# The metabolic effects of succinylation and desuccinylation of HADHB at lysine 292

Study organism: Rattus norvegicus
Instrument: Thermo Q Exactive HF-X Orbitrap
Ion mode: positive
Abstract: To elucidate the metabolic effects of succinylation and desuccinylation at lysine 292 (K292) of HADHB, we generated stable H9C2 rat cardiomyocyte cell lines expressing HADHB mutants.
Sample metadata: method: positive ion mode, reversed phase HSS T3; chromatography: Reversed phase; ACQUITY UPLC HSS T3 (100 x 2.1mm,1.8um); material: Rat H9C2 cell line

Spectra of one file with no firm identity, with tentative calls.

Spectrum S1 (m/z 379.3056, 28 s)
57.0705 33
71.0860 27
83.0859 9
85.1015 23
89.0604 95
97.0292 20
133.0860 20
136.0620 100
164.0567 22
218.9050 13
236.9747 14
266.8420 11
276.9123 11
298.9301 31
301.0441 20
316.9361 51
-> Best ion formula, uncertain: C20H43O6+. Much of the strong signal is not assigned to this ion.

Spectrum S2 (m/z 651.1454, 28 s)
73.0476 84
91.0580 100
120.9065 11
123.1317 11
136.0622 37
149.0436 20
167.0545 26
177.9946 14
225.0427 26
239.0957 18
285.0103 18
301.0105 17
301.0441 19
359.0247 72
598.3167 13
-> Reads as siloxane background ion.

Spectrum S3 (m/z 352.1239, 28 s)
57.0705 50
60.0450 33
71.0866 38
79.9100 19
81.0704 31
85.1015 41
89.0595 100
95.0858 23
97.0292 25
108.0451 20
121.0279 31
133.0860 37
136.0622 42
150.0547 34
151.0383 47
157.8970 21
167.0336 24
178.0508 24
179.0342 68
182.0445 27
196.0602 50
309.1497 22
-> Fragments with one fitting formula: 136.0622 C5H6N5+, 133.0860 C6H13O3+, 108.0451 C6H6NO+, 97.0292 C5H5O2+, 95.0858 C7H11+, 89.0595 C4H9O2+, 85.1015 C6H13+, 81.0704 C6H9+, 60.0450 C2H6NO+, 57.0705 C4H9+. No confident formula. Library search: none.

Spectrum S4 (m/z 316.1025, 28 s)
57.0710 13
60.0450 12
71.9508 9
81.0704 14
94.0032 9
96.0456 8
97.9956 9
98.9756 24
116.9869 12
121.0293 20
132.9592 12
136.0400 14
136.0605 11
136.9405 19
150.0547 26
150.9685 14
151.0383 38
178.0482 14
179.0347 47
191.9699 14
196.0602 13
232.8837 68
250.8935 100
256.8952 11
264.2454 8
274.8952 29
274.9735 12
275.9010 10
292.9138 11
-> Mass differences fit C6H12O6 to 136.0400. Fragments with one fitting formula: 81.0704 C6H9+, 60.0450 C2H6NO+. No confident formula. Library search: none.

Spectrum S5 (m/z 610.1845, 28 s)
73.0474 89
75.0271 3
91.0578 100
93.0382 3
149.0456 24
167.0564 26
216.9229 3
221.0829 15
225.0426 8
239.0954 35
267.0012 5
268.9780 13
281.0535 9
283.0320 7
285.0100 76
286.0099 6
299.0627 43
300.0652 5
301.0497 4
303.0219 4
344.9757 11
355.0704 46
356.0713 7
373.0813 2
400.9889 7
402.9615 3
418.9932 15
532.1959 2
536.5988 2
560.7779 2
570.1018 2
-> Reads as siloxane background ion.

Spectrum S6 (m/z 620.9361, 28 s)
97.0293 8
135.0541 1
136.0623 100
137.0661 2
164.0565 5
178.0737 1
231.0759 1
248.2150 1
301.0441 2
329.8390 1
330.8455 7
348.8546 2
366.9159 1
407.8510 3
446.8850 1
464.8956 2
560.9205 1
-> Fragments with one fitting formula: 136.0623 C5H6N5+, 97.0293 C5H5O2+. No confident formula. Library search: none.

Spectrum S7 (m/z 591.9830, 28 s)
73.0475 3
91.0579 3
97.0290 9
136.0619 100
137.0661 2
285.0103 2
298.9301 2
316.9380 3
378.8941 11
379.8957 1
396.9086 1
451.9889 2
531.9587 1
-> Fragments with one fitting formula: 136.0619 C5H6N5+, 97.0290 C5H5O2+. No confident formula. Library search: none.

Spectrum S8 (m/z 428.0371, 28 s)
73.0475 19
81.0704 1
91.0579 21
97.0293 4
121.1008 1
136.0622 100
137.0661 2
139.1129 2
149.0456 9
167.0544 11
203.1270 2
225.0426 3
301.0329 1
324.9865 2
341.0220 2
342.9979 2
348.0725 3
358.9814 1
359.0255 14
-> Likely Adenosine 5'-diphosphate, Nc1ncnc2c1ncn2C1OC(COP(=O)(O)OP(=O)(O)O)C(O)C1O or a close isomer (C10H15N5O10P2, [M+H]+). Class: Purine nucleotides.
Possible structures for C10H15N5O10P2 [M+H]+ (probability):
Adenosine 3',5'-diphosphate, Nc1ncnc2c1ncn2C1OC(COP(=O)(O)O)C(OP(=O)(O)O)C1O 0.23
Adenosine 5'-diphosphate, Nc1ncnc2c1ncn2C1OC(COP(=O)(O)OP(=O)(O)O)C(O)C1O 0.11
adenosine-2'-5'-diphosphate, Nc1ncnc2c1ncn2C1OC(COP(=O)(O)O)C(O)C1OP(=O)(O)O 0.05
Nc1ncnc2c1ncn2C1OC(COP(=O)(O)O)C(O)(P(=O)(O)O)C1O 0.05
not listed 0.56
Peak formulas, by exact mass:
97.0293 = C5H5O2+
136.0622 = C5H6N5+

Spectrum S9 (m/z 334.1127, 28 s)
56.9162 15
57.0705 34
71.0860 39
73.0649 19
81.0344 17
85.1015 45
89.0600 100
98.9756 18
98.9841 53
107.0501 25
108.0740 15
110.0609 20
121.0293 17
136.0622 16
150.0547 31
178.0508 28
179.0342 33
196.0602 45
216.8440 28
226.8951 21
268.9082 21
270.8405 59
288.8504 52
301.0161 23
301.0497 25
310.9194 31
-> Fragments with one fitting formula: 136.0622 C5H6N5+, 110.0609 C6H8NO+, 107.0501 C7H7O+, 89.0600 C4H9O2+, 85.1015 C6H13+, 81.0344 C5H5O+, 73.0649 C4H9O+, 71.0860 C5H11+, 57.0705 C4H9+. No confident formula. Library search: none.

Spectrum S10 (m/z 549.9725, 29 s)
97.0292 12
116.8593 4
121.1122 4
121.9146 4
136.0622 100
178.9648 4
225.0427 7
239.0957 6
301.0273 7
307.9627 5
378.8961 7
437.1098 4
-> Fragments with one fitting formula: 136.0622 C5H6N5+, 97.0292 C5H5O2+. No confident formula. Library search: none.

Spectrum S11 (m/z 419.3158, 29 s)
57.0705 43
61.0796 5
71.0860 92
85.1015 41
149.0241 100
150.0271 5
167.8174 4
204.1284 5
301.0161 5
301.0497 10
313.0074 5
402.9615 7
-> Candidate ion formulas, none certain: C26H43O4+, score 0.83. If right, neutral C26H42O4, [M+H]+. Under C26H43O4+: fragment formulas: 149.0241 C8H5O3+, 85.1015 C6H13+, 71.0860 C5H11+, 57.0705 C4H9+. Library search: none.

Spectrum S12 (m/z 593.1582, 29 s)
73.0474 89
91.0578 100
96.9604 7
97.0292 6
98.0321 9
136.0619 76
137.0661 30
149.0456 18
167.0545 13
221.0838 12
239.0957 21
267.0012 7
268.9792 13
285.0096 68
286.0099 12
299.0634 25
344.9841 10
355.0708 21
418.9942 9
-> Fragments with one fitting formula: 136.0619 C5H6N5+, 97.0292 C5H5O2+. No confident formula. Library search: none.

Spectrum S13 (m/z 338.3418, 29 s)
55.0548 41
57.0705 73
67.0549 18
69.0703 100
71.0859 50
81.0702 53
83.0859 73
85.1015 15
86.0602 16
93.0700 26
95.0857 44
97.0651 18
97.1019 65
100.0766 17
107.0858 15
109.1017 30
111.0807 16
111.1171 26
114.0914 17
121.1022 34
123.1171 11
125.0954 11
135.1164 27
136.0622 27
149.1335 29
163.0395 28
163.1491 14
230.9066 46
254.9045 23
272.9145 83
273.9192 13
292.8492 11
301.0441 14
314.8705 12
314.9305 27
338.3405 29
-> Tentatively the lipid FA 22:1 amide (C22H43NO, [M+H]+).
Peak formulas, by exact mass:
55.0548 = C4H7+
57.0705 = C4H9+
67.0549 = C5H7+
69.0703 = C5H9+
71.0859 = C5H11+
81.0702 = C6H9+
83.0859 = C6H11+
85.1015 = C6H13+
86.0602 = C4H8NO+
93.0700 = C7H9+
95.0857 = C7H11+
97.0651 = C6H9O+
97.1019 = C7H13+
100.0766 = C5H10NO+
107.0858 = C8H11+
109.1017 = C8H13+
111.0807 = C7H11O+
111.1171 = C8H15+
114.0914 = C6H12NO+
121.1022 = C9H13+
123.1171 = C9H15+
135.1164 = C10H15+
149.1335 = C11H17+
163.1491 = C12H19+
338.3405 = C22H44NO+ (precursor)

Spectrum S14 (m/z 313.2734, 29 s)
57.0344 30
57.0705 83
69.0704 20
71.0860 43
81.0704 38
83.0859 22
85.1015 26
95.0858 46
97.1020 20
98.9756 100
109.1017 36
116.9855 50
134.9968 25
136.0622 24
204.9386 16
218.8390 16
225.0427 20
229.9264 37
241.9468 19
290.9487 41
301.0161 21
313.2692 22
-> Composition C19H37O3+; not identified further.

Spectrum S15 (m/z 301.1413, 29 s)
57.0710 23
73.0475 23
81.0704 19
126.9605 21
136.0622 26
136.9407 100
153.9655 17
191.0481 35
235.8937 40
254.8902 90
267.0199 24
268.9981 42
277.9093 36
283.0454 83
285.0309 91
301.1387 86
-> Fragments with one fitting formula: 136.0622 C5H6N5+, 81.0704 C6H9+. No confident formula. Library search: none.
